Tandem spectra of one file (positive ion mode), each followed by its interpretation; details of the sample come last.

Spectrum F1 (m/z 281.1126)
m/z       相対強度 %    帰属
84.0813   13        C5H10N+ loss of C8H7NO5
91.0525   5
100.0762  5         C5H10NO+ loss of C8H7NO4
102.0275  6
103.0549  34        C8H7+ loss of C5H10N2O5
107.0507  5
116.0660  8
118.0674  7
120.0804  100       C8H10N+ loss of C5H7NO5
121.0833  11
132.0823  5
135.0292  8         C4H7O5+ loss of C9H10N2
146.0624  8
235.1166  5
ID: Likely formula C13H16N2O5 ([M+H]+, ion C13H17N2O5+). This scan alone may not settle the call. Retention 140 s.
Ranked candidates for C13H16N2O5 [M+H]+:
- H-phe-asp-oh, NC(Cc1ccccc1)C(=O)NC(CC(=O)O)C(=O)O, p=33%
- Asp-Phe, NC(CC(=O)O)C(=O)NC(Cc1ccccc1)C(=O)O, p=11%
- other, p=56%

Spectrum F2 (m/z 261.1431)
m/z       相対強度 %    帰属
84.0451   100       C4H6NO+ loss of C7H15NO4
84.0832   5
85.0296   12
85.0498   6
86.0971   30        C5H12N+ loss of C6H9NO5
87.1027   6
114.0544  22        C5H8NO2+ loss of C6H13NO3
124.1152  8
130.0487  7         C5H8NO3+ loss of C6H13NO2
142.0491  31        C6H8NO3+ loss of C5H13NO2
152.1052  15
169.0844  8
170.1152  8
198.1164  8
ID: [M+H]+ of C11H20N2O5; probably CC(C)CC(NC(CCC(N)=O)C(=O)O)C(=O)O or a near isomer. Likely class: Carboxylic acids and derivatives. This scan alone may not settle the call. Retention 141 s.
Ranked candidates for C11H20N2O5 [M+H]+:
- CC(C)CC(NC(CCC(N)=O)C(=O)O)C(=O)O, p=72%
- gamma-Glutamylleucine, CC(C)CC(NC(=O)CCC(N)C(=O)O)C(=O)O, p=6%
- other, p=22%

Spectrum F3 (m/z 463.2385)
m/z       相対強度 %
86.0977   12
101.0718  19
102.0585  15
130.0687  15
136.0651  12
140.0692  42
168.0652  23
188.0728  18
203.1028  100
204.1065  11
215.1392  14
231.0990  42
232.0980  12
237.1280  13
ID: Low-mass fragments fit 168.0652 C8H10NO3+. No confident formula. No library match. Retention 147 s.

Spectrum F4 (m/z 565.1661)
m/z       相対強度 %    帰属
136.0619  100       C5H6N5+
138.0486  9
143.0787  7
147.1128  7         C6H15N2O2+
158.0934  7
174.0584  9
189.0827  16
196.0658  7
213.1239  8
258.1448  10
282.0882  7
290.0836  7
332.0696  23
358.0946  8
ID: Best ion formula, uncertain: C20H26N10O8P+. Retention 147 s.
Ranked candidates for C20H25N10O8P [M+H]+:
- dApdA, Nc1ncnc2c1ncn2C1CC(O)C(COP(=O)(O)OC2CC(n3cnc4c(N)ncnc43)OC2CO)O1, p=22%
- Cc1cn(C2CC(N=[N+]=[N-])C(COP(=O)(O)OCC3CCC(n4cnc5c(N)ncnc54)O3)O2)c(=O)[nH]c1=O, p=5%
- Nc1ncnc2c1ncn2C1CC(O)C(COP(=O)(O)OCC2OC(n3cnc4c(N)ncnc43)CC2O)O1, p=5%
- other, p=68%

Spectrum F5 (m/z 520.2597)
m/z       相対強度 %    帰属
102.0579  51
113.0701  17        C5H9N2O+
131.0824  28
141.0647  81        C6H9N2O2+
143.1154  18
155.0807  17        C7H11N2O2+
159.0759  51        C6H11N2O3+
197.1264  23        C8H15N5O+•
215.1393  38        C10H19N2O3+
242.1133  26        C10H16N3O4+
244.0940  19
270.1096  100
288.1151  31        C6H18N5O8+
326.1725  25
ID: Likely formula C21H37N5O10 ([M+H]+, ion C21H38N5O10+). Retention 151 s.

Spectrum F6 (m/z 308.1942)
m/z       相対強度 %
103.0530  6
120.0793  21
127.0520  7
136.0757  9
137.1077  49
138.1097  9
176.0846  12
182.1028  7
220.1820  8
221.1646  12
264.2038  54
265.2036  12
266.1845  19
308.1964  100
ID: Best ion formula, uncertain: C16H26N3O3+. This scan alone may not settle the call. Retention 153 s.

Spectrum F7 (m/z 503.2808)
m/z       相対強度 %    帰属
140.0719  91
157.1331  58        C8H17N2O+
184.1079  63        C8H14N3O2+
185.0931  45
194.0905  45        C7H10N6O+•
195.0738  49
202.1162  54
203.1370  49
212.1018  100       C9H14N3O3+
213.0862  41        C9H13N2O4+
230.1134  58        C9H16N3O4+
265.1289  43
266.1169  39        C17H16NO2+
283.1397  55        C12H19N4O4+
ID: Likely formula C21H38N6O8 ([M+H]+, ion C21H39N6O8+). Likely class: Carboxylic acids and derivatives. Retention 155 s.
Ranked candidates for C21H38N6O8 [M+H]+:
- CC(C)CC(NC(=O)C(C)NC(=O)C(NC(=O)C(N)CCC(N)=O)C(C)O)C(=O)NC(C)C(=O)O (in silico), p=13%
- other, p=87%

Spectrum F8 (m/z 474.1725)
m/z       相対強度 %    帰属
132.0426  10        C6H4N4+•
183.1127  6         C9H15N2O2+
194.0694  5
201.1222  5         C9H17N2O3+
229.1187  5
242.0873  5         C8H12N5O4+
259.1191  19        C13H15N4O2+
284.1153  11        C16H16N2O3+•
302.1198  19        C9H16N7O5+ loss of C11H8O2
303.1261  5
327.1195  50
328.1230  15
345.1291  100       C15H17N6O4+ loss of C5H7NO3
346.1338  18
ID: [M+H]+ of C20H23N7O7, probably Folinic acid, Nc1nc(=O)c2c([nH]1)NCC(CNc1ccc(C(=O)NC(CCC(=O)O)C(=O)O)cc1)N2C=O. Likely class: Carboxylic acids and derivatives. Retention 158 s.
Ranked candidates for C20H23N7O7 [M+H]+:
- Folinic acid, Nc1nc(=O)c2c([nH]1)NCC(CNc1ccc(C(=O)NC(CCC(=O)O)C(=O)O)cc1)N2C=O, p=73%
- CN1C(=O)c2nc(N)nc(=O)n2CC1CNc1ccc(C(=O)NC(CCC(=O)O)C(=O)O)cc1, p=5%
- 10-Formyltetrahydrofolate, Nc1nc2c(c(=O)[nH]1)NC(CN(C=O)c1ccc(C(=O)NC(CCC(=O)O)C(=O)O)cc1)CN2, p=3%
- other, p=19%

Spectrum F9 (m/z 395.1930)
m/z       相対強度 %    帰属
102.0590  9
116.0719  9
120.0811  100       C8H10N+
121.0841  6
136.0740  13        C6H8N4+•
146.0608  7
150.0932  6
186.0969  6
188.0693  13        C11H10NO2+
198.1154  6
200.0669  7         C7H10N3O4+ loss of C11H17NO2
201.1219  6         C9H17N2O3+ loss of C9H10N2O3
203.1187  6
216.1219  9         C10H18NO4+ loss of C8H9N3O2
ID: Likely formula C18H26N4O6 ([M+H]+, ion C18H27N4O6+). Likely class: Polypeptides. This scan alone may not settle the call. Retention 161 s.
Ranked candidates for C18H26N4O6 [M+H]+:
- CC(NC(=O)C(Cc1ccccc1)NC(=O)C(NC(=O)CN)C(C)O)C(=O)O (in silico), p=16%
- other, p=84%

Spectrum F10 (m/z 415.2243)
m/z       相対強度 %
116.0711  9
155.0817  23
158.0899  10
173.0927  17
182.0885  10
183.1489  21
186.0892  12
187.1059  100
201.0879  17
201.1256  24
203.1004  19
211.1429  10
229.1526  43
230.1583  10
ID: Low-mass fragments fit 116.0711 C5H10NO2+. No confident formula. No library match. Retention 163 s.

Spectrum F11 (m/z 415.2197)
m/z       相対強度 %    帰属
84.0453   3
86.0959   4         C5H12N+
110.0678  3
136.0749  6         C8H10NO+
141.0672  5
155.0806  6         C7H11N2O2+
156.1013  4         C8H14NO2+
187.1066  100       C8H15N2O3+
188.1061  8         C12H14NO+
189.1171  4
201.1220  44        C9H17N2O3+
203.1042  4
229.1522  27
230.1578  5
ID: Best ion formula, uncertain: C18H31N4O7+. This scan alone may not settle the call. Retention 163 s.

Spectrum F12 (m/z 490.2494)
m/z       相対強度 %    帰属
86.0977   80
102.0555  25        C4H8NO2+
110.0719  17
136.0741  19        C6H8N4+•
141.0638  24
155.0807  18        C7H11N2O2+
155.1185  17
159.0747  36
173.1271  45
201.0869  100       C8H13N2O4+
201.1216  24
215.1384  61        C10H19N2O3+
243.1344  30        C11H19N2O4+
254.1499  35        C12H20N3O3+
ID: Likely formula C20H35N5O9 ([M+H]+, ion C20H36N5O9+). Retention 166 s.
Ranked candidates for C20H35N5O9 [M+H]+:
- CC(C)CC(NC(=O)C(CO)NC(=O)C(C)N)C(=O)NC(CCC(=O)O)C(=O)NC(C)C(=O)O (in silico), p=11%
- CCC(C)C(NC(=O)C(N)CO)C(=O)NC(CCC(=O)O)C(=O)NC(C)C(=O)NC(C)C(=O)O (in silico), p=3%
- other, p=86%

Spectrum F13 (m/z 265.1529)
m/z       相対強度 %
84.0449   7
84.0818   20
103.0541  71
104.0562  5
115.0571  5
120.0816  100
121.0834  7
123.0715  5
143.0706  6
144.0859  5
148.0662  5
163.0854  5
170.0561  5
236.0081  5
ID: Composition C14H21N2O3+; not identified further. This scan alone may not settle the call. Retention 166 s.

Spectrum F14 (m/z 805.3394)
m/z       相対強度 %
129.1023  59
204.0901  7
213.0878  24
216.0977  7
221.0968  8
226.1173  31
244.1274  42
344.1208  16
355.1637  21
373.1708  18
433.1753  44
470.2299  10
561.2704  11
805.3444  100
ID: Low-mass fragments fit 129.1023 C6H13N2O+. No confident formula. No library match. Retention 167 s.

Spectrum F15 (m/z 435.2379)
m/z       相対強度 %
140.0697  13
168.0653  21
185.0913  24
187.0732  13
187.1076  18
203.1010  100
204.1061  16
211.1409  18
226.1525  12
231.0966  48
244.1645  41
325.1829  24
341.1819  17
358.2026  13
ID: Low-mass fragments fit 168.0653 C8H10NO3+. No confident formula. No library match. Retention 168 s.

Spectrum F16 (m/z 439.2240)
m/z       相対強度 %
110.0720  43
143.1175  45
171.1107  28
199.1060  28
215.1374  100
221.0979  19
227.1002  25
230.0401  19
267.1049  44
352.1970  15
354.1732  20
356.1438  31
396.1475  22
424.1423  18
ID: Low-mass fragments fit 143.1175 C7H15N2O+. No confident formula. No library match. Retention 170 s.

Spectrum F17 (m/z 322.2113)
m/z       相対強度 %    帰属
120.0821  8
147.0456  12
148.0487  10
151.1227  100       C9H15N2+ loss of C8H13NO3
152.1224  7
163.1222  7         C10H15N2+ loss of C7H13NO3
219.1841  8         C14H23N2+ loss of C3H5NO3
234.1933  10
235.1796  40        C14H23N2O+ loss of C3H5NO2
276.2053  13        C16H26N3O+ loss of CH2O2
278.2217  30        C16H28N3O+ loss of CO2
279.2298  7
280.1988  20
322.2091  22        C17H28N3O3+ precursor
ID: Best ion formula, uncertain: C17H28N3O3+. This scan alone may not settle the call. Retention 172 s.

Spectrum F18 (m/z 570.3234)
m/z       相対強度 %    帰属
157.0981  9
183.1132  14        C9H15N2O2+
186.0863  22        C7H12N3O3+
201.0861  5         C8H13N2O4+
215.1379  100       C10H19N2O3+
216.1408  16
221.1297  6
228.1313  6
229.1275  19        C7H15N7O2+•
254.1468  9
257.1234  31
285.1558  11        C12H21N4O4+
328.1967  16
356.1894  7
ID: Likely formula C25H43N7O8 ([M+H]+, ion C25H44N7O8+). Retention 174 s.

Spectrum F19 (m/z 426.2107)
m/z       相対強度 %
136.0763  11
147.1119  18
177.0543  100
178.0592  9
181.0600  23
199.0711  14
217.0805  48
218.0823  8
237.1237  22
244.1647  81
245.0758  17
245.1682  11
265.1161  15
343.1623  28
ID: Low-mass fragments fit 147.1119 C6H15N2O2+. No confident formula. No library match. Retention 175 s.

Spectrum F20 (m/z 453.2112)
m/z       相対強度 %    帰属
86.0919   8
120.0804  59        C8H10N+
140.0809  9         C6H10N3O+
175.1166  17
177.1018  100       C10H13N2O+
178.1068  10
205.0966  46        C11H13N2O2+
215.1417  10        C15H19O+
255.1439  28        C11H19N4O3+ loss of C13H10O2
272.1695  8
276.1346  9
288.0831  10
343.2036  37        C23H25N3+•
451.2556  16
ID: Best ion formula, uncertain: C24H29N4O5+. This scan alone may not settle the call. Retention 176 s.

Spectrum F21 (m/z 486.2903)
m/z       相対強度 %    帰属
84.0831   10
86.0985   20
116.0708  13        C5H10NO2+
120.0759  16        C3H10N3O2+
173.1283  16        C8H17N2O2+
175.1147  10
183.1110  19        C7H13N5O+•
186.1205  13
187.1082  100       C8H15N2O3+
188.1091  11
201.1207  18
215.1426  16        C15H19O+
217.1147  12
226.1194  14        C12H18O4+•
ID: Likely formula C22H39N5O7 ([M+H]+, ion C22H40N5O7+). This scan alone may not settle the call. Retention 178 s.

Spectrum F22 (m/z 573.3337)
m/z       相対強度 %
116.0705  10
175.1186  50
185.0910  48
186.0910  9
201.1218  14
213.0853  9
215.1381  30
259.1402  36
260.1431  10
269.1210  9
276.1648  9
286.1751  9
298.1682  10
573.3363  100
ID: Low-mass fragments fit 116.0705 C5H10NO2+. No confident formula. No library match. Retention 179 s.

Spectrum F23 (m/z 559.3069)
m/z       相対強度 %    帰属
86.0974   22
143.1168  23        C7H15N2O+
157.1359  14
159.0780  14        C9H9N3+•
171.1127  35        C8H15N2O2+
187.0699  28        C7H11N2O4+
197.1276  13        C10H17N2O2+
203.1367  24
213.0854  12
227.1021  12
258.1081  26        C10H16N3O5+
286.1391  100       C12H20N3O5+
287.1408  37
357.1751  36        C15H25N4O6+
ID: Best ion formula, uncertain: C24H43N6O9+. Retention 180 s.
Ranked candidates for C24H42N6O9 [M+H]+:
- CCC(C)C(NC(=O)CN)C(=O)NCC(=O)NC(CCC(=O)O)C(=O)NC(C(=O)NC(C)C(=O)O)C(C)CC (in silico), p=11%
- other, p=89%

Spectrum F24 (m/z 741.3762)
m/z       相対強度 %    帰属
136.0734  22
183.1498  40
211.1440  19        C11H19N2O2+
213.0871  18
230.1159  23
231.0956  22        C7H13N5O4+•
302.1342  31
325.1838  100
341.1784  18
396.2174  18
399.1851  21
440.2454  81        C15H34N7O8+
511.2871  25
626.3135  21
ID: Best ion formula, uncertain: C32H53N8O12+. Retention 187 s.

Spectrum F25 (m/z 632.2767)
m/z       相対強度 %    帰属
102.0562  39
144.0653  22        C6H10NO3+
172.0602  100       C7H10NO4+
187.1056  23
213.0862  17        C9H13N2O4+
215.1363  34
230.0755  18        C8H12N3O5+
241.0808  51        C10H13N2O5+
243.1340  22        C11H19N2O4+
259.0934  77        C13H13N3O3+•
260.0889  25
301.1003  74
302.1042  17
430.1432  22        C17H24N3O10+
ID: Best ion formula, uncertain: C26H42N5O13+. Retention 189 s.
Ranked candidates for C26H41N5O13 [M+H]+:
- CC(=O)NC(CCC(=O)O)C(=O)NC(CCC(=O)O)C(=O)NC(CCC(=O)O)C(=O)NC(CC(C)C)C(=O)NC(C)C(=O)O (in silico), p=8%
- CCC(C)C(NC(=O)C(CCC(=O)O)NC(=O)C(CCC(=O)O)NC(=O)C(CCC(=O)O)NC(C)=O)C(=O)NC(C)C(=O)O (in silico), p=3%
- other, p=89%

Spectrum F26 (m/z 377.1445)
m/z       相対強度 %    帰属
84.0822   8
86.0975   8
129.1051  11
130.0860  7         C6H12NO2+
136.0753  14        C8H10NO+
147.1086  8
172.0852  41
198.0631  13        C8H10N2O4+•
200.0825  6
209.0907  7         C10H13N2O3+ loss of C7H8N2O3
216.0751  26        C11H10N3O2+ loss of C6H11NO4
243.0863  100
244.0887  18
377.1427  11        C17H21N4O6+ precursor
ID: [M+H]+ of C17H20N4O6; best candidate, uncertain: Riboflavin, Cc1cc2nc3c(=O)[nH]c(=O)nc-3n(CC(O)C(O)C(O)CO)c2cc1C. Likely class: Pteridines and derivatives. Retention 191 s.
Ranked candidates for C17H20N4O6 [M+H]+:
- Riboflavin, Cc1cc2nc3c(=O)[nH]c(=O)nc-3n(CC(O)C(O)C(O)CO)c2cc1C, p=58%
- Cc1ccc2c(nc3c(=O)[nH]c(=O)nc-3n2CC(O)C(O)C(O)CO)c1C, p=8%
- other, p=34%

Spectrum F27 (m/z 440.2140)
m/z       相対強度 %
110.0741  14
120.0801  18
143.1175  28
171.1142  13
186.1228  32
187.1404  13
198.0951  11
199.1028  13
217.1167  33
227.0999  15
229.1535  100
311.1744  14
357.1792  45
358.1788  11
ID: Low-mass fragments fit 120.0801 C8H10N+. Often a marker: 120.0801 (phenylalanine immonium); isomers are possible. No confident formula. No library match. Retention 193 s.

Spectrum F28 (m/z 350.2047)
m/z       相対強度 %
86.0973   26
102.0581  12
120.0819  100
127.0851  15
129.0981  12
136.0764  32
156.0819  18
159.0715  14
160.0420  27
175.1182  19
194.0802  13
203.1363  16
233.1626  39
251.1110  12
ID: Best ion formula, uncertain: C18H28N3O4+. This scan alone may not settle the call. Retention 195 s.

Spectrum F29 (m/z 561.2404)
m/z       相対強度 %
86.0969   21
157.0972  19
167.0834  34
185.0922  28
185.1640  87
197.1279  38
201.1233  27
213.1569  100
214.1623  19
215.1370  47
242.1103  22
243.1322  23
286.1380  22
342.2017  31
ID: Low-mass fragments fit 86.0969 C5H12N+. Often a marker: 86.0969 (leucine or isoleucine immonium); isomers are possible. No confident formula. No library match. Retention 195 s.

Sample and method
Species: Mus musculus
Acquired on: maXis
Preparation in this study: Frozen tissue extracted with methanol-water (7:3), sulfadimethoxine internal standard; reverse phase C18 LC, ESI positive, maXis Impact HD QTOF.
Health: healthy
Background: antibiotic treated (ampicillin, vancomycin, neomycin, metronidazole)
Extract: methanol-water (7:3)
Material: ileum
Treatment: gavage of Taurocholic acid
Method: C18 reverse phase, ESI positive, maXis Impact HD
Data set: Antibiotic Mice All Tissue
